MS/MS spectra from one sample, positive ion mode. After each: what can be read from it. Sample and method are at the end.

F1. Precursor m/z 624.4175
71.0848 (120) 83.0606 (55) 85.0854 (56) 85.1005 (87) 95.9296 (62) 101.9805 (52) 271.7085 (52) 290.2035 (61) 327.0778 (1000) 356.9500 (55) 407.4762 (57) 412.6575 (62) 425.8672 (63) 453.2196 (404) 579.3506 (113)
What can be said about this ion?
Ion formula probably C38H59NO4P+. This ion alone may not settle the call. tR 24.0 min.
Peak formulas, by exact mass: 327.0778 = C18H16O4P+; 85.1005 = C6H13+; 71.0848 = C5H11+

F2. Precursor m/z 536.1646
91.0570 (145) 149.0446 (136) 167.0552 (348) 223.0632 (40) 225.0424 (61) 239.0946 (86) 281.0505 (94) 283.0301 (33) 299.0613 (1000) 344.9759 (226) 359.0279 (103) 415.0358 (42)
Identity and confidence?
Reads as siloxane background ion. tR 24.1 min.

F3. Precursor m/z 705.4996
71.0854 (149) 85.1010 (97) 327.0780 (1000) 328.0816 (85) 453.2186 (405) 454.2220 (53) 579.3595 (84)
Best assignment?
Ion formula probably C45H70O4P+. Class: Organic phosphoric acids and derivatives. tR 23.9 min.
Peak formulas, by exact mass: 579.3595 = C36H52O4P+ (loss of C9H18); 453.2186 = C27H34O4P+; 327.0780 = C18H16O4P+; 85.1010 = C6H13+; 71.0854 = C5H11+
Possible structures for C45H69O4P [M+H]+ (probability): tris(2-nonylphenyl) phosphate, CCCCCCCCCc1ccccc1OP(=O)(Oc1ccccc1CCCCCCCCC)Oc1ccccc1CCCCCCCCC 9%; tris[2-(7-methyloctyl)phenyl] phosphate, CC(C)CCCCCCc1ccccc1OP(=O)(Oc1ccccc1CCCCCCC(C)C)Oc1ccccc1CCCCCCC(C)C 7%; tris(4-nonylphenyl) phosphate, CCCCCCCCCc1ccc(OP(=O)(Oc2ccc(CCCCCCCCC)cc2)Oc2ccc(CCCCCCCCC)cc2)cc1 7%; CCCCCCC(C)(C)c1ccc(OP(=O)(Oc2ccc(C(C)(C)CCCCCC)cc2)Oc2ccc(C(C)(C)CCCCCC)cc2)cc1 (in silico) 4%; none of these 73%

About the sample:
Source given for the study: environmental samples
MS platform: Q Exactive
Preparation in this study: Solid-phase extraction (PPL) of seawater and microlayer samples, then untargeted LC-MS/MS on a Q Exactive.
Setting: seaspray mesocosm
Material: sea surface microlayer
Extract: solid-phase extraction (PPL)
Study: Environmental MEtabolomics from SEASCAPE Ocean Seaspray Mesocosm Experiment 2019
